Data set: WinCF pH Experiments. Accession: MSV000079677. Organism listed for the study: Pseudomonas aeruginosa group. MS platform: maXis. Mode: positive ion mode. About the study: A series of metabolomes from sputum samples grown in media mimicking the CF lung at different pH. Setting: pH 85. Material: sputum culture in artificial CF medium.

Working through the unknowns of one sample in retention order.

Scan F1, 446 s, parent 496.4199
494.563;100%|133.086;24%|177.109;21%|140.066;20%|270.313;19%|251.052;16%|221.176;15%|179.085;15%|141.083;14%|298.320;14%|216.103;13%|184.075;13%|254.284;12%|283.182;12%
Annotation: Ion formula probably C26H58NO7+. A better scan would help confirm this. Some main peaks are unassigned, so the spectrum may be mixed.

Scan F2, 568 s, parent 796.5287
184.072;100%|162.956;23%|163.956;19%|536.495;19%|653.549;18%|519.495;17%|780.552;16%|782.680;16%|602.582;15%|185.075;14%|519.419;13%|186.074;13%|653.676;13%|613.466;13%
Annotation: Ion formula probably C45H76NNaO7P+. This ion alone may not settle the call. (p = 0.52).
Peaks:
  m/z 602.582 C44H74+•
  m/z 519.495 C38H63+
  m/z 186.074 C6H13NNaO4+

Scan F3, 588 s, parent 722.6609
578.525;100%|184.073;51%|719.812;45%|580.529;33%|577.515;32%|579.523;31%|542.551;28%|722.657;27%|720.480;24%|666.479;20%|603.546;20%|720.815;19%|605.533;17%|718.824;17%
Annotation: Not annotated.

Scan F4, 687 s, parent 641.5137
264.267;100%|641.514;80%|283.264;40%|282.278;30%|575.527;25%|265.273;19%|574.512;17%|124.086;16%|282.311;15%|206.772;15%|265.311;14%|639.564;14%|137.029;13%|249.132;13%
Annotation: Fragments with one fitting formula: 124.086 C6H10N3+.
